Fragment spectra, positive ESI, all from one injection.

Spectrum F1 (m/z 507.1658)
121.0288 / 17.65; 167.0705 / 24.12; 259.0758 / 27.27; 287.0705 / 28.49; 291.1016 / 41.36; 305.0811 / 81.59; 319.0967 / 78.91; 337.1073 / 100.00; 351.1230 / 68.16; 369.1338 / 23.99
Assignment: C28H27O9+; most likely C28H26O9 as [M+H]+. No structure assigned. Estimated probability 0.87. tR 312 s.
Structure candidates for C28H26O9 [M+H]+, most likely first: COc1cc(C2Oc3c(OC)cc(C=CC=O)cc3C2COC(=O)c2ccc(O)cc2)cc(OC)c1O (in silico) 0.21; other 0.79

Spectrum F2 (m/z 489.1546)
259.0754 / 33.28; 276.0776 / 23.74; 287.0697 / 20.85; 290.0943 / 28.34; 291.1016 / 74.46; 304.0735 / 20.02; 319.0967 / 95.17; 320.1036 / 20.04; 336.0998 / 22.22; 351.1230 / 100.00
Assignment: C28H25O8+; most likely C28H24O8 as [M+H]+. No structure assigned. Estimated probability 0.77. tR 313 s.

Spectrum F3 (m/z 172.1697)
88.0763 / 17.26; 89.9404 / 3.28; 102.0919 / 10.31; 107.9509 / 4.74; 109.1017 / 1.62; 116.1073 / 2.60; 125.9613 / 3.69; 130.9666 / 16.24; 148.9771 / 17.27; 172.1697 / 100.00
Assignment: Losses from the precursor: C4H8 to 116.1073. C10H22NO+; most likely C10H21NO as [M+H]+. No structure assigned. tR 313 s.

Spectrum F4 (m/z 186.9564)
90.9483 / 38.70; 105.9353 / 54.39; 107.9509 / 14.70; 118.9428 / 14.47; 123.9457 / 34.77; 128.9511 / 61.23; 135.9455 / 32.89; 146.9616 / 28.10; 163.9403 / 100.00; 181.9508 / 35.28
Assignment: Reads as inorganic or metal-containing ion. Estimated probability 0.80. tR 313 s.

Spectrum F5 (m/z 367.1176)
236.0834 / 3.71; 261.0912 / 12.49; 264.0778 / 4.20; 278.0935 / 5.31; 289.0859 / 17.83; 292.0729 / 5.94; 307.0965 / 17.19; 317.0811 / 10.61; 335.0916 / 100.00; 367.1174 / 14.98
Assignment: Losses from the precursor: CH4O to 335.0916, C2H4O2 to 307.0965. C21H19O6+; most likely C21H18O6 as [M+H]+. No structure assigned. Estimated probability 0.79. tR 317 s.

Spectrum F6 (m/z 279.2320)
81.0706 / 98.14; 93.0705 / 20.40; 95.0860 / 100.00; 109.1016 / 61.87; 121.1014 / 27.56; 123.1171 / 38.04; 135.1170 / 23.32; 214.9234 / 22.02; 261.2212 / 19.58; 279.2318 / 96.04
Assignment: Losses from the precursor: H2O to 261.2212. Probably FA 18:3, C18H30O2, as [M+H]+. Estimated probability 0.82. tR 318 s.

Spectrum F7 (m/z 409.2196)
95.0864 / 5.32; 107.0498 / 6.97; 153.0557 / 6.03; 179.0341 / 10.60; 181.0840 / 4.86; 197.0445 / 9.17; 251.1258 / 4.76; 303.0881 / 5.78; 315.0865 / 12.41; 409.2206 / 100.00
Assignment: Best ion formula, uncertain: C20H34NaO7+. This spectrum alone may not be enough to confirm it. Estimated probability 0.59. tR 318 s.

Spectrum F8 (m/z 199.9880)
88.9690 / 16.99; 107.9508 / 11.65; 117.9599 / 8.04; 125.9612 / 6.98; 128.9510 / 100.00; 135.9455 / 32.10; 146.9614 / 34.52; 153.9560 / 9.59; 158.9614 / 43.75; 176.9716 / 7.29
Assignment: Reads as inorganic or metal-containing ion. Estimated probability 0.80. tR 320 s.

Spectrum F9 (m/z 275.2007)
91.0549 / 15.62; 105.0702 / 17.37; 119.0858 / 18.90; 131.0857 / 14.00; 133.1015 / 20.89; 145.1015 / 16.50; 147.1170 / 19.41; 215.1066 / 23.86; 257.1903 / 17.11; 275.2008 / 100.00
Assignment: Losses from the precursor: H2O to 257.1903. Fragment formulas: 257.1903 C18H25O+, 147.1170 C11H15+, 145.1015 C11H13+, 133.1015 C10H13+, 119.0858 C9H11+, 105.0702 C8H9+. The ion is C18H27O2+. Estimated probability 1.00. tR 321 s.

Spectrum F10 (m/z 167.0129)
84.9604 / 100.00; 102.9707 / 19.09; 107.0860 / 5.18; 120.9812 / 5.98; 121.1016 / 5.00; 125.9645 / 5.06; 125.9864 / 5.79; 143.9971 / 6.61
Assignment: Reads as inorganic or metal-containing ion. Estimated probability 0.80. tR 321 s.

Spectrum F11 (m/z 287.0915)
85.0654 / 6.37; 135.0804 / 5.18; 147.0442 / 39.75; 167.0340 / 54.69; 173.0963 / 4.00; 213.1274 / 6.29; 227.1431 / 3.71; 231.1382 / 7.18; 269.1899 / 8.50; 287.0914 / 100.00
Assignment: Fragment formulas: 167.0340 C8H7O4+, 147.0442 C9H7O2+, 85.0654 C5H9O+. Tentatively Sakuranetin, COc1cc(O)c2c(c1)OC(c1ccc(O)cc1)CC2=O or a related isomer (C16H14O5, [M+H]+). Estimated probability 0.57. tR 325 s.
Structure candidates for C16H14O5 [M+H]+, most likely first: Helichrysetin, COc1cc(O)cc(O)c1C(=O)C=Cc1ccc(O)cc1 0.11; Sakuranetin, COc1cc(O)c2c(c1)OC(c1ccc(O)cc1)CC2=O 0.11; COc1cc(O)cc2c1C(=O)CC(c1ccc(O)cc1)O2 0.03; other 0.75

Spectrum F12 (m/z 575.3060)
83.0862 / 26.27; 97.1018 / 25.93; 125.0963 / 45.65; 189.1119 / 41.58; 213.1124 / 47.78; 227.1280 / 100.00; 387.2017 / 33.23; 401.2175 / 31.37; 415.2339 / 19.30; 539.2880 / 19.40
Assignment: Best ion formula, uncertain: C28H47O12+. tR 325 s.

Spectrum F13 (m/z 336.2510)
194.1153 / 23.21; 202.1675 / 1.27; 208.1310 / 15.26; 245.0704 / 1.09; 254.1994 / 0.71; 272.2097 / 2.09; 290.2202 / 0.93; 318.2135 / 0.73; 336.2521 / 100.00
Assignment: Best ion formula, uncertain: C18H35NNaO3+. This scan alone may not settle the call. Estimated probability 0.81. tR 330 s.

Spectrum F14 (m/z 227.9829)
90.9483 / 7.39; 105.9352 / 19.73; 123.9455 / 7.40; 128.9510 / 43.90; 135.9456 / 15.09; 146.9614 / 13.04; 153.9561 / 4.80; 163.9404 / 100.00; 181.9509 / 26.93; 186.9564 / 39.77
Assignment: Reads as inorganic or metal-containing ion. Estimated probability 0.80. tR 331 s.

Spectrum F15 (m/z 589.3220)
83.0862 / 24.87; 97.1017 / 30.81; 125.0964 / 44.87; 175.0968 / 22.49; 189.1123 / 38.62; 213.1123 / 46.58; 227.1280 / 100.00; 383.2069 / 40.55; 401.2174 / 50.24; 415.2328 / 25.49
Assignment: Main product ions: 401.2174 C20H33O8+, 383.2069 C20H31O7+, 227.1280 C12H19O4+, 213.1123 C11H17O4+, 189.1123 C9H17O4+, 125.0964 C8H13O+. Best ion formula, uncertain: C29H49O12+. tR 334 s.

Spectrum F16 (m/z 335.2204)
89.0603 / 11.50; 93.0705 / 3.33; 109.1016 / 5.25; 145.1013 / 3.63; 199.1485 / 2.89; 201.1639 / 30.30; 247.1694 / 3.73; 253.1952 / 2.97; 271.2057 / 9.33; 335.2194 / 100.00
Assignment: Losses from the precursor: CH2O2 + H2O to 271.2057. By mass alone: 145.1013 C11H13+, 109.1016 C8H13+, 89.0603 C4H9O2+. Commonly read as 89.0603 (polyethylene glycol unit), though other structures fit. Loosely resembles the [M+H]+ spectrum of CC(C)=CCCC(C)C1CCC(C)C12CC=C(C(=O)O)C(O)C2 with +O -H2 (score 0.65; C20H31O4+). tR 334 s.

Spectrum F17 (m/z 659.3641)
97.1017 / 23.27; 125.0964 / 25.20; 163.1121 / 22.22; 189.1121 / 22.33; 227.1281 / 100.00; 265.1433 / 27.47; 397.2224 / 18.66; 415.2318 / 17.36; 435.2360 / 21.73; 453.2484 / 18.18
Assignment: By mass alone: 163.1121 C11H15O+, 125.0964 C8H13O+, 97.1017 C7H13+. tR 335 s.

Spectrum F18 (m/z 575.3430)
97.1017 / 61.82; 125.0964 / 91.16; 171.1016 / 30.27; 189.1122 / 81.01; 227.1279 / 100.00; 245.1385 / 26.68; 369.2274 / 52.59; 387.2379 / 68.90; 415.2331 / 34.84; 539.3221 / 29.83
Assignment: Losses from the precursor: 2 H2O to 539.3221. Best ion formula, uncertain: C29H51O11+. tR 336 s.

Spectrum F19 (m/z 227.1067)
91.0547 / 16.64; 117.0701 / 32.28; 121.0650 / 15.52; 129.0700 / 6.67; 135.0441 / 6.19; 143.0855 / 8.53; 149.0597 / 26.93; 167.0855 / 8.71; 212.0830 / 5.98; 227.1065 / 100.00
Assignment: Losses from the precursor: C2H4O2 to 167.0855, C6H6 to 149.0597. Main product ions: 149.0597 C9H9O2+, 121.0650 C8H9O+, 117.0701 C9H9+, 91.0547 C7H7+. [M+H]+ of C15H14O2; best candidate, uncertain: Pinosylvin methyl ether, COc1cc(O)cc(C=Cc2ccccc2)c1. Likely class: Stilbenes. Estimated probability 0.65. tR 338 s.
Structure candidates for C15H14O2 [M+H]+, most likely first: Pinosylvin methyl ether, COc1cc(O)cc(C=Cc2ccccc2)c1 0.65; C=C1C(OC)=CC(=O)C1C=Cc1ccccc1 0.04; 5-methoxy-2-[(E)-2-phenylethenyl]phenol, COc1ccc(C=Cc2ccccc2)c(O)c1 0.03; other 0.28

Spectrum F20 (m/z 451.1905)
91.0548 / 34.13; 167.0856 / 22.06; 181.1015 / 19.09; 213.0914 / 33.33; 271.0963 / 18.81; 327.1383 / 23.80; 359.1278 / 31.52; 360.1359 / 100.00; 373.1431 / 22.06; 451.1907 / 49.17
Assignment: Losses from the precursor: C6H6 to 373.1431. Tentative formulas, best first: C30H27O4+ (86% of fragment height); C22H31N2O6S+ (100% of fragment height). Assuming C30H27O4+: fragments: 213.0914 C14H13O2+, 91.0548 C7H7+. tR 339 s.

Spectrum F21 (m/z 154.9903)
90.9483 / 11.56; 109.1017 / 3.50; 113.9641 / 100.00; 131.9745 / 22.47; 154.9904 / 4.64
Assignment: Reads as iron adduct ion (FeC4H7N2O+). Estimated probability 0.92. tR 340 s.

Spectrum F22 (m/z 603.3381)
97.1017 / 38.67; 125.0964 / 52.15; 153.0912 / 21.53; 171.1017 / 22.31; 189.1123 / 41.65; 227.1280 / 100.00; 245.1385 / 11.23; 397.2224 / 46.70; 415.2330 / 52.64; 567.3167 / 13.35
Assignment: Best ion formula, uncertain: C30H51O12+. tR 341 s.

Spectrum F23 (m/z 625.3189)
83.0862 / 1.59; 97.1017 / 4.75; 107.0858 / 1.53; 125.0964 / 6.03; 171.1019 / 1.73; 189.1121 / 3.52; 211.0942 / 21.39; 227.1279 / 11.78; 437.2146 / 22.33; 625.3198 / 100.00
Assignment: Best ion formula, uncertain: C30H50NaO12+. tR 341 s.

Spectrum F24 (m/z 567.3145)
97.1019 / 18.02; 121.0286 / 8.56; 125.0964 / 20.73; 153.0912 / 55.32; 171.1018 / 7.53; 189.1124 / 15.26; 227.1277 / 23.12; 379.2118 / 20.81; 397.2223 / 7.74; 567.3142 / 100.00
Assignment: By mass alone: 171.1018 C9H15O3+, 125.0964 C8H13O+, 97.1019 C7H13+. Tentative formulas, best first: C28H48NaO10+ (89% of fragment height). tR 342 s.

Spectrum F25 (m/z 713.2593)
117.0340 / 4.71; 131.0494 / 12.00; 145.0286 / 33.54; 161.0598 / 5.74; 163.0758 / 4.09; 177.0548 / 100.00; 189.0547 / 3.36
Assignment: Tentatively Boehmenan, COc1cc(C=CC(=O)OCCCc2cc(OC)c3c(c2)C(COC(=O)C=Cc2ccc(O)c(OC)c2)C(c2ccc(O)c(OC)c2)O3)ccc1O or a related isomer (C40H40O12, [M+H]+). Estimated probability 0.51. tR 342 s.
Structure candidates, most likely first: COc1cc(C=CC(=O)OCCCc2ccc(OC)c3c2C(COC(=O)C=Cc2ccc(O)c(OC)c2)C(c2ccc(O)c(OC)c2)O3)ccc1O as [M+H]+ 0.15; Boehmenan, COc1cc(C=CC(=O)OCCCc2cc(OC)c3c(c2)C(COC(=O)C=Cc2ccc(O)c(OC)c2)C(c2ccc(O)c(OC)c2)O3)ccc1O as [M+H]+ 0.13; Erythro-carolignan E, COc1cc(C=CC(=O)OCCCc2ccc(OC(COC(=O)C=Cc3ccc(O)c(OC)c3)C(O)c3ccc(O)c(OC)c3)c(OC)c2)ccc1O as [M+H-H2O]+ 0.04; other 0.68

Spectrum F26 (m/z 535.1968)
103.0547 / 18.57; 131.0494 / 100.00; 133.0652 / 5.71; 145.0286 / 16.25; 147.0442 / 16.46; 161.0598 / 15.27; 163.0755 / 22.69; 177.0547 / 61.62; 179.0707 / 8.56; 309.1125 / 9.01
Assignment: Fragment formulas: 177.0547 C10H9O3+, 163.0755 C10H11O2+, 131.0494 C9H7O+. Best ion formula, uncertain: C30H31O9+. Estimated probability 0.82. tR 342 s.

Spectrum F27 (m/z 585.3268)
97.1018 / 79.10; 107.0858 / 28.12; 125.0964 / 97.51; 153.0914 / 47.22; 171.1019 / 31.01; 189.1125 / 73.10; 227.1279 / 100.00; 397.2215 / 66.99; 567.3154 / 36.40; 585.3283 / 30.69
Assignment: Best ion formula, uncertain: C30H49O11+. tR 343 s.

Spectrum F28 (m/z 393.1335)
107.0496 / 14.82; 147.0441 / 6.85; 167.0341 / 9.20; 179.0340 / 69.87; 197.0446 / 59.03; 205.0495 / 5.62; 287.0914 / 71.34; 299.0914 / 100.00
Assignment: Main product ions: 299.0914 C17H15O5+, 287.0914 C16H15O5+, 197.0446 C9H9O5+, 179.0340 C9H7O4+. Tentatively methylphelligrin A, COc1cc2c(c(O)c1Cc1ccccc1O)C(=O)CC(c1ccc(O)cc1)O2 or a related isomer (C23H20O6, [M+H]+). Likely class: Diarylheptanoids. Estimated probability 0.52. tR 344 s.
Structure candidates for C23H20O6 [M+H]+, most likely first: COc1cc(O)c(Cc2ccccc2O)c(O)c1C(=O)C=Cc1ccc(O)cc1 0.17; methylphelligrin A, COc1cc2c(c(O)c1Cc1ccccc1O)C(=O)CC(c1ccc(O)cc1)O2 0.14; Methylphelligrin B, COc1cc(O)c2c(c1Cc1ccccc1O)OC(c1ccc(O)cc1)CC2=O 0.11; COc1cc(O)c(Cc2ccccc2O)c2c1C(=O)CC(c1ccc(O)cc1)O2 (in silico) 0.10; other 0.48

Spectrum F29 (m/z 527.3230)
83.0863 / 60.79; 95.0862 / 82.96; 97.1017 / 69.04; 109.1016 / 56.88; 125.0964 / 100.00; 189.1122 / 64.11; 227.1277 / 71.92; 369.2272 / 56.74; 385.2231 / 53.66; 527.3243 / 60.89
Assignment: By mass alone: 125.0964 C8H13O+, 97.1017 C7H13+, 95.0862 C7H11+. Tentative formulas, best first: C28H47O9+ (78% of fragment height); C29H43N4O5+ (79% of fragment height). tR 345 s.

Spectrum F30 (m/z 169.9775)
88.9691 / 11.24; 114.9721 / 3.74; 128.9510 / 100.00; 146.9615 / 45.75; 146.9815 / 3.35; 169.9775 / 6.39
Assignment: Reads as inorganic or metal-containing ion. Estimated probability 0.80. tR 348 s.

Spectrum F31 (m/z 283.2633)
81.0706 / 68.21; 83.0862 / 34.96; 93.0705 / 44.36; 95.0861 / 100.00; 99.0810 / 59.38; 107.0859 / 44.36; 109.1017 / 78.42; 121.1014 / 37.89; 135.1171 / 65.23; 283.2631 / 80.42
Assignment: Fragments: 135.1171 C10H15+, 109.1017 C8H13+, 99.0810 C6H11O+, 95.0861 C7H11+, 93.0705 C7H9+, 81.0706 C6H9+. C18H35O2+; most likely C18H34O2 as [M+H]+. No structure assigned. Likely class: Fatty Acyls. Estimated probability 0.84. tR 349 s.

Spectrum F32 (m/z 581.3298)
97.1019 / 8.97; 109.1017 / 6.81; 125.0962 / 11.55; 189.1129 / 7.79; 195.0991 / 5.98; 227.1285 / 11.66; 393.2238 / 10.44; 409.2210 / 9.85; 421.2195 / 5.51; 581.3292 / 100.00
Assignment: Best ion formula, uncertain: C29H50NaO10+. This spectrum alone may not be enough to confirm it. Estimated probability 0.58. tR 352 s.

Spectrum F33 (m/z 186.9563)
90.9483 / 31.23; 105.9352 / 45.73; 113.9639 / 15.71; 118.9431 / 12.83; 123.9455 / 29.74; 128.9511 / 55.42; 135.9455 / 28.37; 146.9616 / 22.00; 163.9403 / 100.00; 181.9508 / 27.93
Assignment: Reads as inorganic or metal-containing ion. Estimated probability 0.80. tR 353 s.

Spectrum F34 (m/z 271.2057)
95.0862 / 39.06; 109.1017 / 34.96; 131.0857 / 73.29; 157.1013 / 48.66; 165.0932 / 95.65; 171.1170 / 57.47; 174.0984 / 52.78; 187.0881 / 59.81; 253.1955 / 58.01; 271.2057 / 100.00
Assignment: Losses from the precursor: H2O to 253.1955. The ion is C19H27O+. Estimated probability 0.99. tR 354 s.
Structure candidates for C19H26O [M+H]+, most likely first: C=C(C)c1ccc2c(c1)CCC1C(C)(O)CCCC21C (in silico) 0.12; C=C1CCCC2(C)c3ccc(C(C)(C)O)cc3CCC12 (in silico) 0.07; C=C1CCCC2(C)c3ccc(C(C)C)cc3C(O)CC12 0.05; other 0.76

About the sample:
Organism: Mus musculus
Mass spectrometer: Q Exactive
Material: feces
Method: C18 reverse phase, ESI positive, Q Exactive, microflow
Extract: methanol-water (4:1)
Dataset: 09182020 Mouse diet study microflow
